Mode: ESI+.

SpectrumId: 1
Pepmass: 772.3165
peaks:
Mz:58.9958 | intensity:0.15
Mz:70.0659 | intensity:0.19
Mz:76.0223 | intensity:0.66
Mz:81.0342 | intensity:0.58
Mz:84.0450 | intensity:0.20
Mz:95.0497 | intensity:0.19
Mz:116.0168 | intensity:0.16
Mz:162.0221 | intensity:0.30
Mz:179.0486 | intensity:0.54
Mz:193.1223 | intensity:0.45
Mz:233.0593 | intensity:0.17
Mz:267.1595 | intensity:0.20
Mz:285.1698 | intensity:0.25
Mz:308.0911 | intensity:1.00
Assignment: By mass alone: 95.0497 C6H7O+, 84.0450 C4H6NO+, 81.0342 C5H5O+. Possible markers: 84.0450 (glutamate or glutamine fragment). CE 27.5.

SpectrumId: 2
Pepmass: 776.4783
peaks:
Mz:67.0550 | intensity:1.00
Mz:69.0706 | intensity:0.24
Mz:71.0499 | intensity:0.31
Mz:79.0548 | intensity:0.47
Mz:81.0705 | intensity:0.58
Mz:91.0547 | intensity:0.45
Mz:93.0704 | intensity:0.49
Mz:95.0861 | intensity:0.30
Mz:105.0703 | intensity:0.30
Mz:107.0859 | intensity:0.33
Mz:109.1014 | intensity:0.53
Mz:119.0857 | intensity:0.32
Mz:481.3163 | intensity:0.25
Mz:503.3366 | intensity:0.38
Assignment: By mass alone: 119.0857 C9H11+, 109.1014 C8H13+, 107.0859 C8H11+, 105.0703 C8H9+, 95.0861 C7H11+, 93.0704 C7H9+, 91.0547 C7H7+, 81.0705 C6H9+, 79.0548 C6H7+. Possible markers: 91.0547 (benzyl or tropylium). CE 27.5.

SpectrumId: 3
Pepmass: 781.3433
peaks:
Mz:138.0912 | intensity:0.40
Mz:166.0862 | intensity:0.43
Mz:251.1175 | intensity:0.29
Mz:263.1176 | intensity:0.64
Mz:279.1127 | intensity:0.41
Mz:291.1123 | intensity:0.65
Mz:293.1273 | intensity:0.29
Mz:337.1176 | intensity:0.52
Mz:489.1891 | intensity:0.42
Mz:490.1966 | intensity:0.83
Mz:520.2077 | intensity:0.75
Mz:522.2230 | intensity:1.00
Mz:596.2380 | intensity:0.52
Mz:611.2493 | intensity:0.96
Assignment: Not annotated. CE 27.5.

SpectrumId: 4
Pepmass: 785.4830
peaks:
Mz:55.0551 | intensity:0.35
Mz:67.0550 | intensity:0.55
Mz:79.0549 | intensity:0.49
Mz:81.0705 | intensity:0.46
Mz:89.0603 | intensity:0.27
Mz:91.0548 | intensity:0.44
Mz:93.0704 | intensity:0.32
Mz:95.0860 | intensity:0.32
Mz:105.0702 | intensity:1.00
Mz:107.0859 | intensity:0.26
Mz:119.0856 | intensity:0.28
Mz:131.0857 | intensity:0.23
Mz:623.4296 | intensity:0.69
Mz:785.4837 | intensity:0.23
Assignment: By mass alone: 131.0857 C10H11+, 119.0856 C9H11+, 107.0859 C8H11+, 105.0702 C8H9+, 95.0860 C7H11+, 93.0704 C7H9+, 91.0548 C7H7+, 89.0603 C4H9O2+, 81.0705 C6H9+, 79.0549 C6H7+. Possible markers: 91.0548 (benzyl or tropylium), 89.0603 (polyethylene glycol unit). CE 27.5.

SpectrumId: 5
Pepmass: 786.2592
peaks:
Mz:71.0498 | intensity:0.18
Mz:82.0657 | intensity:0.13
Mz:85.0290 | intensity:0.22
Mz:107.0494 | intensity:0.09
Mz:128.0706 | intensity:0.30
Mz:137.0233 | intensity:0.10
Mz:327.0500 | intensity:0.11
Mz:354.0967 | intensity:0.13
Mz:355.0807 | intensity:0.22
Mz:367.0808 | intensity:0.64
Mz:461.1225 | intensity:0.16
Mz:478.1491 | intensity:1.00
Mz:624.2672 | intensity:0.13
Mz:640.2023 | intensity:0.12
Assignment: Mass differences fit C6H10O4 to 640.2023. By mass alone: 137.0233 C7H5O3+, 128.0706 C6H10NO2+, 107.0494 C7H7O+, 85.0290 C4H5O2+, 82.0657 C5H8N+, 71.0498 C4H7O+. CE 27.5.

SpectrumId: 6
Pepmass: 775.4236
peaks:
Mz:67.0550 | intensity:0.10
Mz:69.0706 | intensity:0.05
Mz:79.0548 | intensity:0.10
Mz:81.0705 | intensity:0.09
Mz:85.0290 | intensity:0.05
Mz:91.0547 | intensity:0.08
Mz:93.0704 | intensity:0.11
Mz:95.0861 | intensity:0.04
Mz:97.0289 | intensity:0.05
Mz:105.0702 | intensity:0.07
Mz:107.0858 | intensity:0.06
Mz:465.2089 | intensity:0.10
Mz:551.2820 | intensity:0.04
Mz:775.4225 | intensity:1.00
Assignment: By mass alone: 107.0858 C8H11+, 105.0702 C8H9+, 97.0289 C5H5O2+, 95.0861 C7H11+, 93.0704 C7H9+, 91.0547 C7H7+, 85.0290 C4H5O2+, 81.0705 C6H9+, 79.0548 C6H7+, 69.0706 C5H9+. Possible markers: 91.0547 (benzyl or tropylium). CE 27.5.

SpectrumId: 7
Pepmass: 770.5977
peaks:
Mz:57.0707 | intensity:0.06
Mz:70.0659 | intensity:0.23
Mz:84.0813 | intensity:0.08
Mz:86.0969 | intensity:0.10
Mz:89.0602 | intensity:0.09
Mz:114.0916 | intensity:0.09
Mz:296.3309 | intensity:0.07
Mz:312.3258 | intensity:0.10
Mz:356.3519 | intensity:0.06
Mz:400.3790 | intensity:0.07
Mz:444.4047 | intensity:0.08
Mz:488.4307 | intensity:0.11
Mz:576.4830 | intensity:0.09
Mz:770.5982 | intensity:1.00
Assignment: By mass alone: 114.0916 C6H12NO+, 89.0602 C4H9O2+, 86.0969 C5H12N+, 84.0813 C5H10N+. Possible markers: 89.0602 (polyethylene glycol unit), 86.0969 (leucine or isoleucine immonium), 84.0813 (lysine or pipecolate immonium). CE 27.5.

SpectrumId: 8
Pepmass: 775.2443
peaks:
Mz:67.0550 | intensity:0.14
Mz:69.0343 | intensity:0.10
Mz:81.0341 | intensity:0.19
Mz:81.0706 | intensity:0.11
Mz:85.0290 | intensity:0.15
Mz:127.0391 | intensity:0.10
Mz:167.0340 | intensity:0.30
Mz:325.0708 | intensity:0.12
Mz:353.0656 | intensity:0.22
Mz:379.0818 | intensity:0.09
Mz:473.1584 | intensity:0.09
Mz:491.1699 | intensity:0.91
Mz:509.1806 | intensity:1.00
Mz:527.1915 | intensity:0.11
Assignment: By mass alone: 127.0391 C6H7O3+, 85.0290 C4H5O2+, 81.0706 C6H9+, 81.0341 C5H5O+. CE 27.5.

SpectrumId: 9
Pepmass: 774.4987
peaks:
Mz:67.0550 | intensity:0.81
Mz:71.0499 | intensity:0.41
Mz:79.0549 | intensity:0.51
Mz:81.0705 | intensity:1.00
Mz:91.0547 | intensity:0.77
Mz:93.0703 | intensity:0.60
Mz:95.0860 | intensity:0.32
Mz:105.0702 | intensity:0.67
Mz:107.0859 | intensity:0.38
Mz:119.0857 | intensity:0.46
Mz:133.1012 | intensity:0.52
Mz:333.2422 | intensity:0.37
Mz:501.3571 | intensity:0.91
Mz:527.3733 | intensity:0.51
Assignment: By mass alone: 133.1012 C10H13+, 119.0857 C9H11+, 107.0859 C8H11+, 105.0702 C8H9+, 95.0860 C7H11+, 93.0703 C7H9+, 91.0547 C7H7+, 81.0705 C6H9+, 79.0549 C6H7+. Possible markers: 91.0547 (benzyl or tropylium). CE 27.5.

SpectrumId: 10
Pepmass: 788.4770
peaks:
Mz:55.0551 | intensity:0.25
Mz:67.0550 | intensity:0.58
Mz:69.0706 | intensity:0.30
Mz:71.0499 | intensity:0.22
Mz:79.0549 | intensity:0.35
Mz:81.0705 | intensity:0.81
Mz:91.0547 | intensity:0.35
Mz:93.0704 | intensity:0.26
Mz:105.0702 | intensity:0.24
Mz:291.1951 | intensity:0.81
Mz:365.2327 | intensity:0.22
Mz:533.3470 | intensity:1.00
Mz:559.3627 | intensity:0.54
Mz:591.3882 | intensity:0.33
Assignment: By mass alone: 105.0702 C8H9+, 93.0704 C7H9+, 91.0547 C7H7+, 81.0705 C6H9+, 79.0549 C6H7+. Possible markers: 91.0547 (benzyl or tropylium). CE 27.5.

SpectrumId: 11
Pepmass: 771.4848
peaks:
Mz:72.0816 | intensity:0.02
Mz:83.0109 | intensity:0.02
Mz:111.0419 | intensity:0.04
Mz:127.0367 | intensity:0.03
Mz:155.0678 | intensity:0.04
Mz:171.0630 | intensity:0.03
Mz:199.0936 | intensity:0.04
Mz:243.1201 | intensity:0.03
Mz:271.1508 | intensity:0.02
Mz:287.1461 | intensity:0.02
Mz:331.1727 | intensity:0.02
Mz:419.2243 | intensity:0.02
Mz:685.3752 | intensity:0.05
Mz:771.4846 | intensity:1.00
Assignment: Unknown. CE 27.5.

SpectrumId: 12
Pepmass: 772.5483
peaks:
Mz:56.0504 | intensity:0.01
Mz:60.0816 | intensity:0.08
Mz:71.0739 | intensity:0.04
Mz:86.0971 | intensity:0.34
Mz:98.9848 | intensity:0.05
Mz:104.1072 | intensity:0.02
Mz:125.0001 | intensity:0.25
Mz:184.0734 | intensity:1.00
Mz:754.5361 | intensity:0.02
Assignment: Probably PC 34:3;O, C42H78NO9P, as [M+H]+. Estimated probability 0.87. CE 27.5.
Peak formulas, by exact mass: m/z 60.0816 C3H10N+ | m/z 86.0971 C5H12N+ | m/z 98.9848 H4O4P+ | m/z 125.0001 C2H6O4P+ | m/z 184.0734 C5H15NO4P+

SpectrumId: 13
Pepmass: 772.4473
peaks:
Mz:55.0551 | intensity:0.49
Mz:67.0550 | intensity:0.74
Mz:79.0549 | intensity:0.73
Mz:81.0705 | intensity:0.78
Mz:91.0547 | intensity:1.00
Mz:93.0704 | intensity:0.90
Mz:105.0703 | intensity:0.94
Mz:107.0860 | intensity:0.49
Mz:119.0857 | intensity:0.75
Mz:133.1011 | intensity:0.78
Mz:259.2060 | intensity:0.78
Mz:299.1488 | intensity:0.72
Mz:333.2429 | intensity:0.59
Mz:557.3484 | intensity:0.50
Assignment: Ion C39H66NO14+, likely [M+NH4]+ of C39H62O14; structure open. Estimated probability 0.77. CE 27.5.
Peak formulas, by exact mass: m/z 55.0551 C4H7+ | m/z 67.0550 C5H7+ | m/z 79.0549 C6H7+ | m/z 81.0705 C6H9+ | m/z 91.0547 C7H7+ | m/z 93.0704 C7H9+ | m/z 105.0703 C8H9+ | m/z 107.0860 C8H11+ | m/z 119.0857 C9H11+ | m/z 133.1011 C10H13+ | m/z 259.2060 C18H27O+ | m/z 299.1488 C15H23O6+ | m/z 333.2429 C21H33O3+

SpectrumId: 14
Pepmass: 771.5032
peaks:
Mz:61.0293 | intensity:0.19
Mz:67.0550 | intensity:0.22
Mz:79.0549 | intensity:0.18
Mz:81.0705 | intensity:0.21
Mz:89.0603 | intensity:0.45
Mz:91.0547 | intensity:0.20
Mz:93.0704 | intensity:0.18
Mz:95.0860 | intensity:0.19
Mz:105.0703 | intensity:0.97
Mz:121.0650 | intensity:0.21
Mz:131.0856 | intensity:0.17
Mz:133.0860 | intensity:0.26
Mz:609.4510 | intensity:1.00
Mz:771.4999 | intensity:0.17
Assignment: Mass differences fit C6H10O5 to 609.4510. By mass alone: 133.0860 C6H13O3+, 131.0856 C10H11+, 121.0650 C8H9O+, 105.0703 C8H9+, 95.0860 C7H11+, 93.0704 C7H9+, 91.0547 C7H7+, 89.0603 C4H9O2+, 81.0705 C6H9+, 79.0549 C6H7+. Possible markers: 133.0860 (polyethylene glycol unit), 91.0547 (benzyl or tropylium), 89.0603 (polyethylene glycol unit). CE 27.5.

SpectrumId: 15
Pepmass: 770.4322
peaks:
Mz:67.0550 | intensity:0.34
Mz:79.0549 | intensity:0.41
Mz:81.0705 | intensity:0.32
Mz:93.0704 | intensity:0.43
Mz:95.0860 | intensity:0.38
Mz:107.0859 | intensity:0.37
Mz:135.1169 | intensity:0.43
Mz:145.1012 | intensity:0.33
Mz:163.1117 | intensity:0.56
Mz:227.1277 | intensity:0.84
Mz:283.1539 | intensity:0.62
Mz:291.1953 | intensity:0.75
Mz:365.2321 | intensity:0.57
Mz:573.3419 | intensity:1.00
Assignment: Ion C39H64NO14+, likely [M+NH4]+ of C39H60O14; structure open. Estimated probability 0.75. CE 27.5.
Peak formulas, by exact mass: m/z 67.0550 C5H7+ | m/z 79.0549 C6H7+ | m/z 81.0705 C6H9+ | m/z 93.0704 C7H9+ | m/z 95.0860 C7H11+ | m/z 107.0859 C8H11+ | m/z 135.1169 C10H15+ | m/z 145.1012 C11H13+ | m/z 163.1117 C11H15O+ | m/z 227.1277 C12H19O4+ | m/z 283.1539 C15H23O5+ | m/z 291.1953 C18H27O3+ | m/z 365.2321 C21H33O5+

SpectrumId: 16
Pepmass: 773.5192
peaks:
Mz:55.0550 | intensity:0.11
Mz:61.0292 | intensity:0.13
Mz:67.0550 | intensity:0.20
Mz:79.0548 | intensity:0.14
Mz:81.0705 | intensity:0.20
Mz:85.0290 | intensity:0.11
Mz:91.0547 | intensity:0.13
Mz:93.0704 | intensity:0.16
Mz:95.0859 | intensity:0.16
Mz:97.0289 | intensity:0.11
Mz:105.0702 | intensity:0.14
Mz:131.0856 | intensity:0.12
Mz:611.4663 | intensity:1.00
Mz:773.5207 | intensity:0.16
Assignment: By mass alone: 131.0856 C10H11+, 105.0702 C8H9+, 97.0289 C5H5O2+, 95.0859 C7H11+, 93.0704 C7H9+, 91.0547 C7H7+, 85.0290 C4H5O2+, 81.0705 C6H9+, 79.0548 C6H7+. CE 27.5.

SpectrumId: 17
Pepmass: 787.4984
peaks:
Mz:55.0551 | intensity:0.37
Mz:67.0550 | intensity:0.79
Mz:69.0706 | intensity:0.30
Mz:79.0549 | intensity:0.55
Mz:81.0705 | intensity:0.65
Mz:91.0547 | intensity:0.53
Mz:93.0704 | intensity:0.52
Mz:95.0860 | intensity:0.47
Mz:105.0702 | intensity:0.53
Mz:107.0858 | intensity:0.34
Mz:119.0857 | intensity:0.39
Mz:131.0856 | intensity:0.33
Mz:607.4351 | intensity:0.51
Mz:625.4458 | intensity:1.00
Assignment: Mass differences fit C6H10O5 to 625.4458. By mass alone: 131.0856 C10H11+, 119.0857 C9H11+, 107.0858 C8H11+, 105.0702 C8H9+, 95.0860 C7H11+, 93.0704 C7H9+, 91.0547 C7H7+, 81.0705 C6H9+, 79.0549 C6H7+. Possible markers: 91.0547 (benzyl or tropylium). CE 27.5.

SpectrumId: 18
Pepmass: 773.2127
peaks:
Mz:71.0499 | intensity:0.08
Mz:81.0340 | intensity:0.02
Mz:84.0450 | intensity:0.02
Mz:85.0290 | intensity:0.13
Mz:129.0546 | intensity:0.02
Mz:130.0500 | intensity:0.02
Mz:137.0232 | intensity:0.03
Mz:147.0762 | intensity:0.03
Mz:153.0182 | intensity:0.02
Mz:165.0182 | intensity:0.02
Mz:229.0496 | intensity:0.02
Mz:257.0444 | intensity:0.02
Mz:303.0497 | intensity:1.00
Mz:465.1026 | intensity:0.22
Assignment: Composition C33H41O21+; not identified further. CE 27.5.

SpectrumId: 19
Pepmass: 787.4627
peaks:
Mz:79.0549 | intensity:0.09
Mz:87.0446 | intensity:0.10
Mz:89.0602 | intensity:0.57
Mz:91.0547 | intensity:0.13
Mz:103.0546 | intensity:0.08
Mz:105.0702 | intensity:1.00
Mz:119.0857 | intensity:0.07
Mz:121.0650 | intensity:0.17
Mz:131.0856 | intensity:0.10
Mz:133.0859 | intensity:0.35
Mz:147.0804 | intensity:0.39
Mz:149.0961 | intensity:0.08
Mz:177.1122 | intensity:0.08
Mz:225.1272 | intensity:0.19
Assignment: By mass alone: 149.0961 C10H13O+, 147.0804 C10H11O+, 133.0859 C6H13O3+, 131.0856 C10H11+, 121.0650 C8H9O+, 119.0857 C9H11+, 105.0702 C8H9+, 103.0546 C8H7+, 91.0547 C7H7+, 89.0602 C4H9O2+, 87.0446 C4H7O2+, 79.0549 C6H7+. Possible markers: 133.0859 (polyethylene glycol unit), 89.0602 (polyethylene glycol unit). CE 27.5.

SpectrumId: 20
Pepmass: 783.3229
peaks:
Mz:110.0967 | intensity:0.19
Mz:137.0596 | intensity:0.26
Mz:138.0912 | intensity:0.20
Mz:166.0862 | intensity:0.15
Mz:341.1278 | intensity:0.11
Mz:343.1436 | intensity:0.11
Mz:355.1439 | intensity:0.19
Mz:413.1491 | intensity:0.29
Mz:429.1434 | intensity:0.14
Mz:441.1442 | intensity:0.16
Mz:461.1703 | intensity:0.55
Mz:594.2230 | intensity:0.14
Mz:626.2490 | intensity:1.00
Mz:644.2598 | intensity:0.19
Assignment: By mass alone: 138.0912 C8H12NO+, 110.0967 C7H12N+. CE 27.5.

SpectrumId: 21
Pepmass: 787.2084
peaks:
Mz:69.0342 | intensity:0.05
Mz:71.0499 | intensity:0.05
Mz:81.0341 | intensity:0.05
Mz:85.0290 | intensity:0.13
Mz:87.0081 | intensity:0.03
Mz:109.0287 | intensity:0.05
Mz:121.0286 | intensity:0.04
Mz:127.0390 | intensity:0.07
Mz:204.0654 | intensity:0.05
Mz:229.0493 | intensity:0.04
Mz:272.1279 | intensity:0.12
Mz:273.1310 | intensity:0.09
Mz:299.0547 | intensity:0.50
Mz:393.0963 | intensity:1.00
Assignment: Tentative composition C37H39O19+. CE 27.5.

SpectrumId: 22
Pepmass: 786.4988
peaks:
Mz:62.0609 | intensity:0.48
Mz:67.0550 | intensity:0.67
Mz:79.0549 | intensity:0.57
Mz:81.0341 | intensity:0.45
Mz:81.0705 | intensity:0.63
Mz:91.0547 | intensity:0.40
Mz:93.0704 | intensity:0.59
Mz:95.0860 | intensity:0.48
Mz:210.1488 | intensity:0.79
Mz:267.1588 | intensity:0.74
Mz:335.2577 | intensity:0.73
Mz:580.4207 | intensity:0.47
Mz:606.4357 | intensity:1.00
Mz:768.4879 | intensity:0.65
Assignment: Tentative composition C41H72NO13+. Estimated probability 0.63. CE 27.5.
Peak formulas, by exact mass: m/z 62.0609 C2H8NO+ | m/z 67.0550 C5H7+ | m/z 79.0549 C6H7+ | m/z 81.0341 C5H5O+ | m/z 81.0705 C6H9+ | m/z 91.0547 C7H7+ | m/z 93.0704 C7H9+ | m/z 95.0860 C7H11+ | m/z 210.1488 C12H20NO2+ | m/z 580.4207 C33H58NO7+

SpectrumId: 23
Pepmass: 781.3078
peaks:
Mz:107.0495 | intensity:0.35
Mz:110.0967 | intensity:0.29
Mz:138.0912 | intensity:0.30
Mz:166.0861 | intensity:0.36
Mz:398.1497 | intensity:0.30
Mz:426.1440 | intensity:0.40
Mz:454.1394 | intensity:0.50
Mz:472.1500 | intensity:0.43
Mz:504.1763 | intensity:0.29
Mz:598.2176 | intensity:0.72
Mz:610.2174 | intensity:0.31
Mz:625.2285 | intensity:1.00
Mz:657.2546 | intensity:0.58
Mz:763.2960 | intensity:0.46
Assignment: By mass alone: 110.0967 C7H12N+, 107.0495 C7H7O+. CE 27.5.

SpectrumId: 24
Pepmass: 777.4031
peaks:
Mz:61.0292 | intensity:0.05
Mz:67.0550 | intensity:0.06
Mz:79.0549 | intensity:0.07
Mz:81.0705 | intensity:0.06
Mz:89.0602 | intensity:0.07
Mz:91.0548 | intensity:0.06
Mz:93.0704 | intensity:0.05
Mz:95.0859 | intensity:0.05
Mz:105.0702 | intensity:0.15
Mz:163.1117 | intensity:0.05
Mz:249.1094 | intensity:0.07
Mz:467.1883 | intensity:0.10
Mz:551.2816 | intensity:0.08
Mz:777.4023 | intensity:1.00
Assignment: By mass alone: 163.1117 C11H15O+, 105.0702 C8H9+, 95.0859 C7H11+, 93.0704 C7H9+, 91.0548 C7H7+, 89.0602 C4H9O2+, 81.0705 C6H9+, 79.0549 C6H7+. Possible markers: 91.0548 (benzyl or tropylium), 89.0602 (polyethylene glycol unit). CE 27.5.

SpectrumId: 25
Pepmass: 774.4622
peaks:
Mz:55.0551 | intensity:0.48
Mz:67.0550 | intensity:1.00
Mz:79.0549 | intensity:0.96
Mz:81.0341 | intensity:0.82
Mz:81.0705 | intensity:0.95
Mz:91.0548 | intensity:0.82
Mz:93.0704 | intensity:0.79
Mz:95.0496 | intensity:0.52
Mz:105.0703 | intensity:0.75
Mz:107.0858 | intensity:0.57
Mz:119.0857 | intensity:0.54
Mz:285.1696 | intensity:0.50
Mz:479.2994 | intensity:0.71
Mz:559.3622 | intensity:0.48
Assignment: Ion C39H68NO14+, likely [M+NH4]+ of C39H64O14; structure open. Estimated probability 0.81. CE 27.5.
Peak formulas, by exact mass: m/z 55.0551 C4H7+ | m/z 67.0550 C5H7+ | m/z 79.0549 C6H7+ | m/z 81.0341 C5H5O+ | m/z 81.0705 C6H9+ | m/z 91.0548 C7H7+ | m/z 93.0704 C7H9+ | m/z 95.0496 C6H7O+ | m/z 105.0703 C8H9+ | m/z 107.0858 C8H11+ | m/z 119.0857 C9H11+ | m/z 285.1696 C15H25O5+

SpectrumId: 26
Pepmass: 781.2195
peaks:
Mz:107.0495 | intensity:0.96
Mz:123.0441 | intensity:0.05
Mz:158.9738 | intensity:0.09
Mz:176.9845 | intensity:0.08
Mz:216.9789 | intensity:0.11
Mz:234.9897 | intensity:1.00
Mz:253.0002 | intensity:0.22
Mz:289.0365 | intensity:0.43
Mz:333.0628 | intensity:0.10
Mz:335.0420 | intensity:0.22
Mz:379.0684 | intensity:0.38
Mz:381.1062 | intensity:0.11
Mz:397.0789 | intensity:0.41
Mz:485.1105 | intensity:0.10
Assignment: By mass alone: 123.0441 C7H7O2+, 107.0495 C7H7O+. CE 27.5.

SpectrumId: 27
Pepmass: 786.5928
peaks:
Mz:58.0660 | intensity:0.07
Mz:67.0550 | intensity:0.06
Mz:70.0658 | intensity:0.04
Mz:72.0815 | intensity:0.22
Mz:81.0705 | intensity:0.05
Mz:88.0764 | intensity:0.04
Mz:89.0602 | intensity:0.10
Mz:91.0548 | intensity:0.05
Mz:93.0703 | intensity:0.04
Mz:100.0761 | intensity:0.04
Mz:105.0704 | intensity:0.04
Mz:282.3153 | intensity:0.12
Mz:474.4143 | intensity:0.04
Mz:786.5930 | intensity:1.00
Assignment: By mass alone: 105.0704 C8H9+, 100.0761 C5H10NO+, 93.0703 C7H9+, 91.0548 C7H7+, 89.0602 C4H9O2+, 88.0764 C4H10NO+, 81.0705 C6H9+, 72.0815 C4H10N+, 70.0658 C4H8N+. Possible markers: 91.0548 (benzyl or tropylium), 89.0602 (polyethylene glycol unit), 70.0658 (proline immonium). CE 27.5.

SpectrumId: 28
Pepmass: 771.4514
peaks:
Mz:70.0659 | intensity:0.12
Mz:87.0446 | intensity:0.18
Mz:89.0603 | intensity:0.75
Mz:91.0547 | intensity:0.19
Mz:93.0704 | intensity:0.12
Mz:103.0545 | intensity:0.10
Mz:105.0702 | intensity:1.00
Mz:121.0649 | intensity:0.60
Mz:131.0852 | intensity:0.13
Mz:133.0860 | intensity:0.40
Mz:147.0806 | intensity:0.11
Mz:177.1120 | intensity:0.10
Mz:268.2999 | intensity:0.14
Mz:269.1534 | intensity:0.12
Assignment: By mass alone: 133.0860 C6H13O3+, 121.0649 C8H9O+, 105.0702 C8H9+, 103.0545 C8H7+, 93.0704 C7H9+, 91.0547 C7H7+, 89.0603 C4H9O2+, 87.0446 C4H7O2+. Possible markers: 133.0860 (polyethylene glycol unit), 91.0547 (benzyl or tropylium), 89.0603 (polyethylene glycol unit). CE 27.5.

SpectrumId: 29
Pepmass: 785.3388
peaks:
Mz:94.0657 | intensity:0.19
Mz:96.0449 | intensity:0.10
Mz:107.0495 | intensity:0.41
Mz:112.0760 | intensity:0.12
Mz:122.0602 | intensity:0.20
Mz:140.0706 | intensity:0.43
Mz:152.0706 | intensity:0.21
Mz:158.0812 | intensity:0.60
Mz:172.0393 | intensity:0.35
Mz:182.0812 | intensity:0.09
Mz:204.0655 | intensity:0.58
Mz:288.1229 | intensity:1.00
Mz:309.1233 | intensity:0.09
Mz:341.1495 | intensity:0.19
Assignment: By mass alone: 158.0812 C7H12NO3+, 152.0706 C8H10NO2+, 140.0706 C7H10NO2+, 122.0602 C7H8NO+, 112.0760 C6H10NO+, 107.0495 C7H7O+, 96.0449 C5H6NO+, 94.0657 C6H8N+. CE 27.5.

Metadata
Species named by the depositors: Cucurbita moschata
Instrument: Q Exactive
Study: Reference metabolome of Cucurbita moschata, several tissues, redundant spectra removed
